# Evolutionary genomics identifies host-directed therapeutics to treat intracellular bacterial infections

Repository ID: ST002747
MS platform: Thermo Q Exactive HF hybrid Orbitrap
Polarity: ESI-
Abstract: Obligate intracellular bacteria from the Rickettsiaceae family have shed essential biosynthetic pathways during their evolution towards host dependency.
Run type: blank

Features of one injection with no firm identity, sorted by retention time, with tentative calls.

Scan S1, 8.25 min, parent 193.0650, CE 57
79.9573  78, 90.9336  5, 106.9806  3 = C2H3O3S- (loss of C4H10N2), 193.0651  100 = C6H13N2O3S- precursor
ID: Ion C6H13N2O3S-, likely [M-H]- of C6H14N2O3S; structure open. Estimated probability 0.77.

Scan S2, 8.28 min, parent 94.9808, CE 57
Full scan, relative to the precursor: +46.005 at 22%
76.9701  7 = CHO2S- (loss of H2O), 79.9573  100, 94.9808  82 = CH3O3S- precursor
ID: [M-H]- of CH4O3S, probably Methanesulfonic acid, CS(=O)(=O)O. Estimated probability 0.80.
Ranked candidates for CH4O3S [M-H]-: Methanesulfonic acid, CS(=O)(=O)O 0.80; something else 0.20

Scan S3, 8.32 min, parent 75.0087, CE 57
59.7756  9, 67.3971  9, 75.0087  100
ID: The ion is C2H3O3-. Possibly formed in the source.

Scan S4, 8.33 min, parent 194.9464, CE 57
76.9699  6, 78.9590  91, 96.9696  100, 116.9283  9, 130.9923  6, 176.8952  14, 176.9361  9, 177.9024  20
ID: Likely inorganic or metal-containing ion. Estimated probability 0.80.

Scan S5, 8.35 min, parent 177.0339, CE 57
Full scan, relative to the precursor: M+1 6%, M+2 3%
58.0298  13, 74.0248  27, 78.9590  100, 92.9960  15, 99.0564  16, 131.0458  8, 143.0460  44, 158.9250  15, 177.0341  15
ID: The ion is C5H9N2O3S-. Much of the strong signal is not assigned to this ion.

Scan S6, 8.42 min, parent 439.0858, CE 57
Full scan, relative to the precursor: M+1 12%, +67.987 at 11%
78.9590  90 = O3P-, 96.9696  100 = H2O4P-
ID: Best ion formula, uncertain: C12H24O15P-. Estimated probability 0.51.
Ranked candidates for C11H23O13P [M+HCOO]-: O=P(O)(O)OC1C(CO)OC(OC(CO)C(O)C(O)CO)C(O)C1O 0.13; O=P(O)(O)OCC(OC1OC(CO)C(O)C(O)C1O)C(O)C(O)CO 0.04; something else 0.83

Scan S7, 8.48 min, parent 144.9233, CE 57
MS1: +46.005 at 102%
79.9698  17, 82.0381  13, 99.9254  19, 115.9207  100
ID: Likely inorganic or metal-containing ion. Estimated probability 0.65.

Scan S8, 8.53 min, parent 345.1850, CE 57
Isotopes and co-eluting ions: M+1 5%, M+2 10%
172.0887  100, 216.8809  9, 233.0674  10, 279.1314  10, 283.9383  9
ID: The ion at 172.0887 would be the monomer if this is a proton-bound dimer. Formula candidates: C24H25O2- (score 0.11, explains 45%).

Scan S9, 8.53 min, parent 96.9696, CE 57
78.9590  100 = O3P- (loss of H2O), 96.9695  12 = H2O4P- precursor
ID: The ion is H2O4P-. Possibly formed in the source. Estimated probability 0.98.

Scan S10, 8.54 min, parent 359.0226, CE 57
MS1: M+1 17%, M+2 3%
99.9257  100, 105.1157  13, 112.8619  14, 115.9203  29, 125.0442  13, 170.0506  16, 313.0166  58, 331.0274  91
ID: Likely metal adduct ion. Estimated probability 0.51.

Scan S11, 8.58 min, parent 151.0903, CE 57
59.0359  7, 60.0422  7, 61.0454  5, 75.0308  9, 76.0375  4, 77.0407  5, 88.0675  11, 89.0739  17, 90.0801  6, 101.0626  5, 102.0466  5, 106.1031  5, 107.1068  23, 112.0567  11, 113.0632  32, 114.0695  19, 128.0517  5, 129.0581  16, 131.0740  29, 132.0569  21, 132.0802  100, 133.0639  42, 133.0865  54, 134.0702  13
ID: No annotation. The spectrum may be mixed.

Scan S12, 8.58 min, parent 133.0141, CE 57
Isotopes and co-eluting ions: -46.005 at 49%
71.0138  64 = C3H3O2- (loss of CH2O3), 72.9930  20 = C2HO3- (loss of C2H4O2), 115.0032  100 = C4H3O4- (loss of H2O), 115.9207  54
ID: The ion is C4H5O5-. A better scan would help confirm this. Estimated probability 0.98.

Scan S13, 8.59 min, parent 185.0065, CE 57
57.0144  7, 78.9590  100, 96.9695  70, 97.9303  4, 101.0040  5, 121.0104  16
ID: Likely inorganic or metal-containing ion. Estimated probability 0.80. The spectrum may be mixed.

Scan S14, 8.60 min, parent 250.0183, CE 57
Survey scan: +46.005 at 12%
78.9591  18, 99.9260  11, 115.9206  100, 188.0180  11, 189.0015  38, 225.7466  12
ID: Likely inorganic or metal-containing ion. Estimated probability 0.65.

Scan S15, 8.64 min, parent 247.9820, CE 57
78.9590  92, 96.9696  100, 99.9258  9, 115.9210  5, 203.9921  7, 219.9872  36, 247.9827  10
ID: Likely inorganic or metal-containing ion. Estimated probability 0.80. The spectrum may be mixed.

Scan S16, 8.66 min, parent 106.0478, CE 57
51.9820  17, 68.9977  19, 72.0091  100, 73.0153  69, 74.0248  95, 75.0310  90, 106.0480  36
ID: Unknown.
